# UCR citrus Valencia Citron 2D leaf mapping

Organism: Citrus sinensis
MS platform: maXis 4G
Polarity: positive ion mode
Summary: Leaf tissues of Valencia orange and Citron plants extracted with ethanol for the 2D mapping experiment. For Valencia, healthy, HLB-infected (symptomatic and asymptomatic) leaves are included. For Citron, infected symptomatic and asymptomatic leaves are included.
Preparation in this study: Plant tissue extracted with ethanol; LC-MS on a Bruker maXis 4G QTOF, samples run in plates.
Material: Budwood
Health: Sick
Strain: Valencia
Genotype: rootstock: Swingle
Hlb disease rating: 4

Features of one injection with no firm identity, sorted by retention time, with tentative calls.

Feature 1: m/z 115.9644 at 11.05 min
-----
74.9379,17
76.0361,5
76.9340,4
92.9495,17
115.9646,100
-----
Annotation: Likely inorganic or metal-containing ion.

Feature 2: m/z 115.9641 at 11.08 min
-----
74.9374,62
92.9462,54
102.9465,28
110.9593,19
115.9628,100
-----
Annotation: Likely inorganic or metal-containing ion.

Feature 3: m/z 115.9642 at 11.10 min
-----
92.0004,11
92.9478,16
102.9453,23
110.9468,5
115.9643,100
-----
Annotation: Likely inorganic or metal-containing ion.

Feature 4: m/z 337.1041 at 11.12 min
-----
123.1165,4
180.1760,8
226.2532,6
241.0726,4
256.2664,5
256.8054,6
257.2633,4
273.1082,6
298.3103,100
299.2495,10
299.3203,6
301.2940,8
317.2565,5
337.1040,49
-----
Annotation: Best ion formula, uncertain: C18H18NaO5+. A better scan would help confirm this. Some main peaks are unassigned, so the spectrum may be mixed.

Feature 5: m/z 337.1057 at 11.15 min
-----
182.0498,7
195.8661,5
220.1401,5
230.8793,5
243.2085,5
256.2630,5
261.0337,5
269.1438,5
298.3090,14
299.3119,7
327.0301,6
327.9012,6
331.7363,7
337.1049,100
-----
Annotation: Best ion formula, uncertain: C18H18NaO5+. A better scan would help confirm this.

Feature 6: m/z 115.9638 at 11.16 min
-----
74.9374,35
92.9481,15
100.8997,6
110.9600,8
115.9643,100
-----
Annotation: Likely inorganic or metal-containing ion.

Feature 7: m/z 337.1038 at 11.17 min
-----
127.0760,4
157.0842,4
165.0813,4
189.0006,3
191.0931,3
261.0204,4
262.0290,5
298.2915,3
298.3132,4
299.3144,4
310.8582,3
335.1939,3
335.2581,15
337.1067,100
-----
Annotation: Best ion formula, uncertain: C18H18NaO5+. A better scan would help confirm this.

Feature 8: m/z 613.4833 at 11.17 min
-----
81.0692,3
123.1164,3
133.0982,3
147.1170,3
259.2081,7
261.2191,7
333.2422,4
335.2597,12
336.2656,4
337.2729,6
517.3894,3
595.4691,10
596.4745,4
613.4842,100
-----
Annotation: Ion formula C39H65O5+; adduct and structure open. A better scan would help confirm this.

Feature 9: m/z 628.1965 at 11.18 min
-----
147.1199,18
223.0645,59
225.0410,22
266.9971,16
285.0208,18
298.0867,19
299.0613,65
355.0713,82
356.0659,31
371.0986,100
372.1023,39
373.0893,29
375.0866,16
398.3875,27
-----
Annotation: Likely siloxane background ion. A better scan would help confirm this.

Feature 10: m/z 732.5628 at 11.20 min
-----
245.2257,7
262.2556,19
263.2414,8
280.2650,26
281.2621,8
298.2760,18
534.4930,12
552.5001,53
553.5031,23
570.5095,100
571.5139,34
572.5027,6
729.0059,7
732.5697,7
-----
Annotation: Likely the lipid HexCer 34:1;O4 (C40H77NO10, [M+H]+). A better scan would help confirm this.

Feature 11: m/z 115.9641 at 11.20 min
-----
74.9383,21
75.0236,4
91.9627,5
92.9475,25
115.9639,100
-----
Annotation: Likely inorganic or metal-containing ion.

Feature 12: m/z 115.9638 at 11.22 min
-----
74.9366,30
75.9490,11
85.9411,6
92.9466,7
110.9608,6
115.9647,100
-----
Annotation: Likely inorganic or metal-containing ion.

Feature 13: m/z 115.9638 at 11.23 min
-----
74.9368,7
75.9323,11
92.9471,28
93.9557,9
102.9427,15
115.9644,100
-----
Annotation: Likely inorganic or metal-containing ion.

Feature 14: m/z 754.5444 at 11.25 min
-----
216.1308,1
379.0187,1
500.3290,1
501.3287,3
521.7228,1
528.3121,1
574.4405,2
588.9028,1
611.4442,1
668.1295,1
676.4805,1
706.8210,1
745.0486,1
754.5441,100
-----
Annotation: Ion formula C40H77NNaO10+; adduct and structure open. Another ion of the same compound would help confirm this.

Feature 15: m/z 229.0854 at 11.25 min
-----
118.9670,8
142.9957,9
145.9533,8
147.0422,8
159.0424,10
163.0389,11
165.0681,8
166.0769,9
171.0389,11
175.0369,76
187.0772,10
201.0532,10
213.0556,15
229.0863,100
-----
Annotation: Best ion formula, uncertain: C14H13O3+.
